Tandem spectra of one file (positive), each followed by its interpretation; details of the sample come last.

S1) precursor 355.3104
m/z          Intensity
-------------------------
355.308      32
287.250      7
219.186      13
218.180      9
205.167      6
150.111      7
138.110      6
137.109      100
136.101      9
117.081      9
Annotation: Tentative formulas, best first: C24H39N2+ (score 0.44, explains 51%). Small ions: 137.109 C8H13N2+. Retention 8.3 min.

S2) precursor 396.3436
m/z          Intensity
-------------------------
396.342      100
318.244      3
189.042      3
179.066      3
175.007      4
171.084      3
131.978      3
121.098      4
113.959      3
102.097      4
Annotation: Composition C22H47NNaO3+; not identified further. This ion alone may not settle the call. Retention 6.1 min.

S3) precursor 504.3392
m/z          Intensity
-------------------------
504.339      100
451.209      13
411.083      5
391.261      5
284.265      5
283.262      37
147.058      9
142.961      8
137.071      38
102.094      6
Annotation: Ion C26H47N3NaO5+, likely [M+Na]+ of C26H47N3O5; structure open. This ion alone may not settle the call. Retention 6.4 min.

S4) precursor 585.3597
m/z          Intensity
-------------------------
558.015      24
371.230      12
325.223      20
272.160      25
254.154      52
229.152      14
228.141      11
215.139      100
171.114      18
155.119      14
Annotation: Ion C27H49N6O8+, likely [M+H]+ of C27H48N6O8; structure open. Likely class: Polypeptides. This scan alone may not settle the call. Retention 3.0 min.

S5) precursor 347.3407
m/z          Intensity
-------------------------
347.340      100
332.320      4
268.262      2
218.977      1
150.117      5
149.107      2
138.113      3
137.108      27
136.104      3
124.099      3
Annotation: Tentative formulas, best first: C23H43N2+ (score 0.30, explains 48%). Small ions: 137.108 C8H13N2+. Retention 9.5 min.

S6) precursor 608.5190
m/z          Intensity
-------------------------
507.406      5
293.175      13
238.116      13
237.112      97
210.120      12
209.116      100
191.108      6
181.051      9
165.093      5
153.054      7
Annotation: Tentative composition C37H70NO5+. Retention 10.0 min.

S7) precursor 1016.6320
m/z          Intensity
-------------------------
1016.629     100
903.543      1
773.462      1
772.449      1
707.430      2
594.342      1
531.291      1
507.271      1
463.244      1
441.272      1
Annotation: [M+Na]+ of C50H87N7O13; a weak lead is Lipopeptide NO, CC(C)CCCCCCC1CC(=O)NC(CCC(=O)O)C(=O)NC(CC(C)C)C(=O)NC(CC(C)C)C(=O)NC(C(C)C)C(=O)NC(CC(=O)O)C(=O)NC(CC(C)C)C(=O)NC(CC(C)C)C(=O)O1 or something close to it. This ion alone may not settle the call. Retention 7.1 min.

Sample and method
Sample origin: Bacillus subtilis
Instrument: maXis
Run details: genotype: morphotype S; strain: EA-CB0015
Data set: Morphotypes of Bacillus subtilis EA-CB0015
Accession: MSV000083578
